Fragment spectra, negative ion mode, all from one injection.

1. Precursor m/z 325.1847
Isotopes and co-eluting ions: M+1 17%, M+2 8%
79.9575 28
119.0500 13 C8H7O-
127.1423 10
183.0127 33 C8H7O3S-
325.1854 100 C18H29O3S- (precursor)
Ion formula probably C18H29O3S-. Class: Benzene and substituted derivatives. Confidence 0.65. RT = 19.5 min Collision energy 77.
Candidates for C18H30O3S [M-H]-, with the chance of each: 2-dodecylbenzenesulfonic acid, CCCCCCCCCCCCc1ccccc1S(=O)(=O)O 0.37; 4-dodecan-3-ylbenzenesulfonic acid, CCCCCCCCCC(CC)c1ccc(S(=O)(=O)O)cc1 0.05; not listed 0.58

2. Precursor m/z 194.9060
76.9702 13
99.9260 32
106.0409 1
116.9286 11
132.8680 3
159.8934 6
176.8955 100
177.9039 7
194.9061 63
Reads as inorganic or metal-containing ion. Confidence 0.80. RT = 19.6 min Collision energy 77.

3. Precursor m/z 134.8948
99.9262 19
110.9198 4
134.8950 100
Reads as inorganic or metal-containing ion. This scan alone may not settle the call. Confidence 0.78. RT = 19.6 min Collision energy 77.

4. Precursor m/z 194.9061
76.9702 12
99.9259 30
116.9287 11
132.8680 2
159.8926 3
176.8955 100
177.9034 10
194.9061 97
Reads as inorganic or metal-containing ion. Confidence 0.80. RT = 19.5 min Collision energy 77.

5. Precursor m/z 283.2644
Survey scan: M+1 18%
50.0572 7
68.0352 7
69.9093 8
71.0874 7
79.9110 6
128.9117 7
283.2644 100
Composition C18H35O2-; not identified further. RT = 19.5 min Collision energy 77.

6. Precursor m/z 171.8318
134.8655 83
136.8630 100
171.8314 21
Reads as inorganic or metal-containing ion. This scan alone may not settle the call. Confidence 0.78. RT = 19.6 min Collision energy 77.

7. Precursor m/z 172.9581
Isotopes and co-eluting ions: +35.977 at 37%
76.9700 20 CHO2S- loss of CH4O3S
124.1134 3
136.9372 4 C2HO3S2- loss of 2 H2O
154.9477 100 C2H3O4S2- loss of H2O
Ion formula probably C2H5O5S2-. This scan alone may not settle the call. Confidence 0.70. RT = 19.5 min Collision energy 77.

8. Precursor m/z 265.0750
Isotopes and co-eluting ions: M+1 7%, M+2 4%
58.0905 6
59.0139 100 C2H3O2-
79.9576 12
96.9605 31 HO4S-
154.0045 5
155.1435 5
Composition C10H17O6S-; not identified further. This scan alone may not settle the call. Confidence 0.90. RT = 19.5 min Collision energy 77.

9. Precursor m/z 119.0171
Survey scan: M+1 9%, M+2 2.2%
59.9674 9
60.9753 16 CHOS- loss of C3H6O
76.9702 62 CHO2S- loss of C3H6
100.0332 3
101.0067 10 C4H5OS- loss of H2O
119.0172 100 C4H7O2S- (precursor)
Ion formula probably C4H7O2S-. Class: Sulfonyls. Confidence 0.51. RT = 19.5 min Collision energy 77.

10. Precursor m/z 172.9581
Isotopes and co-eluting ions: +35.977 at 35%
76.9704 29 CHO2S- loss of CH4O3S
131.9785 5
136.9367 4 C2HO3S2- loss of 2 H2O
154.9476 100 C2H3O4S2- loss of H2O
172.9583 8 C2H5O5S2- (precursor)
Ion formula probably C2H5O5S2-. This scan alone may not settle the call. Confidence 0.70. RT = 19.5 min Collision energy 77.

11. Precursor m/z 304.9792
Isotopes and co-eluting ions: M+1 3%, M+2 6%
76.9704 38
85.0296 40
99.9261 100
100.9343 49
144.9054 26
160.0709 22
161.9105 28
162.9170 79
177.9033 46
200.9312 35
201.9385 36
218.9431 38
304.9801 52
Reads as inorganic or metal-containing ion. Confidence 0.80. RT = 19.5 min Collision energy 77.

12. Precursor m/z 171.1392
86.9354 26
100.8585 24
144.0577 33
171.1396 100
Composition C10H19O2-; not identified further. The spectrum may be mixed. RT = 19.6 min Collision energy 77.

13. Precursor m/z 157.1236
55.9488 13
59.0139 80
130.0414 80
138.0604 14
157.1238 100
C9H17O2-; most likely C9H18O2 as [M-H]-. No structure assigned. The spectrum may be mixed. RT = 19.5 min Collision energy 77.

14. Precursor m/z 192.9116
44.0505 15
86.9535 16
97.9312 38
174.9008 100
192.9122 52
Reads as inorganic or metal-containing ion. Confidence 0.65. RT = 19.5 min Collision energy 77.

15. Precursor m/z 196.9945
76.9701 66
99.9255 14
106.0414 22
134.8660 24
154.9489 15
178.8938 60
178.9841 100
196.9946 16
Reads as inorganic or metal-containing ion. Confidence 0.80. The spectrum may be mixed. RT = 19.6 min Collision energy 77.

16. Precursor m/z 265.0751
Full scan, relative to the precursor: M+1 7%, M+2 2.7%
59.0139 100 C2H3O2-
79.9577 6
89.9899 5
96.0719 5
96.9603 37 HO4S-
125.9902 5
144.0283 5
Composition C10H17O6S-; not identified further. This scan alone may not settle the call. Confidence 0.92. RT = 19.6 min Collision energy 77.

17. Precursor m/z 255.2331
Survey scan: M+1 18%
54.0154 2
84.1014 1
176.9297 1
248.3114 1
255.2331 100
Composition C16H31O2-; not identified further. RT = 19.5 min Collision energy 77.

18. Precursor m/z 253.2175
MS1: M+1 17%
53.8955 12
180.2186 13
209.1543 32 C13H21O2- loss of C3H8
253.2177 100 C16H29O2- (precursor)
C16H29O2-; most likely C16H30O2 as [M-H]-. No structure assigned. Confidence 0.78. RT = 19.5 min Collision energy 77.

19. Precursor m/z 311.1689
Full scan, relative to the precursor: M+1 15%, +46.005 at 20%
79.9576 25
119.0504 9 C8H7O-
183.0131 24 C8H7O3S-
311.1694 100 C17H27O3S- (precursor)
Likely C11-LAS, CCCCCCC(CCCC)c1ccc(S(=O)(=O)O)cc1 or a close isomer (C17H28O3S, [M-H]-). Class: Benzene and substituted derivatives. Confidence 0.84. RT = 19.5 min Collision energy 77.
Candidates for C17H28O3S [M-H]-, with the chance of each: 4-undecan-3-ylbenzenesulfonic acid, CCCCCCCCC(CC)c1ccc(S(=O)(=O)O)cc1 0.10; C11-LAS, CCCCCCC(CCCC)c1ccc(S(=O)(=O)O)cc1 0.07; 4-undecan-6-ylbenzenesulfonic acid, CCCCCC(CCCCC)c1ccc(S(=O)(=O)O)cc1 0.05; 4-undecan-2-ylbenzenesulfonic acid, CCCCCCCCCC(C)c1ccc(S(=O)(=O)O)cc1 0.04; not listed 0.74

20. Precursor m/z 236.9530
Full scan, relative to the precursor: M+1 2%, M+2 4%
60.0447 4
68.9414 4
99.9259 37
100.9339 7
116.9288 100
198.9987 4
Reads as inorganic or metal-containing ion. This scan alone may not settle the call. Confidence 0.78. RT = 19.5 min Collision energy 77.

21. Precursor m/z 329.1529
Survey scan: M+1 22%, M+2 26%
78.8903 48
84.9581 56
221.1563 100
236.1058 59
Composition C17H26ClO4-; not identified further. Another ion of the same compound would help confirm this. RT = 19.5 min Collision energy 77.

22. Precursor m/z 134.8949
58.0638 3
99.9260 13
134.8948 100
Reads as inorganic or metal-containing ion. This scan alone may not settle the call. Confidence 0.78. RT = 19.5 min Collision energy 77.

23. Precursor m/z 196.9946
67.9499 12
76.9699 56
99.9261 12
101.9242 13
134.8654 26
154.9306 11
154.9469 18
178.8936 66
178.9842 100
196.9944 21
Reads as inorganic or metal-containing ion. Confidence 0.80. The spectrum may be mixed. RT = 19.5 min Collision energy 77.

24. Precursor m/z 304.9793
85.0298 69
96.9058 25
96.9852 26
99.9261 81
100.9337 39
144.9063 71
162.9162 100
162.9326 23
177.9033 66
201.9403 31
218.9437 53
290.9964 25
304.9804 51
Reads as inorganic or metal-containing ion. Confidence 0.80. RT = 19.6 min Collision energy 77.

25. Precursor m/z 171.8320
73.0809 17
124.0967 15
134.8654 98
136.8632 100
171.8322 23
Reads as inorganic or metal-containing ion. This scan alone may not settle the call. Confidence 0.78. RT = 19.5 min Collision energy 77.

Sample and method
MS platform: Thermo Orbitrap Exploris 240
Run type: pooled QC
Run details: material: Bacterial cells
Title: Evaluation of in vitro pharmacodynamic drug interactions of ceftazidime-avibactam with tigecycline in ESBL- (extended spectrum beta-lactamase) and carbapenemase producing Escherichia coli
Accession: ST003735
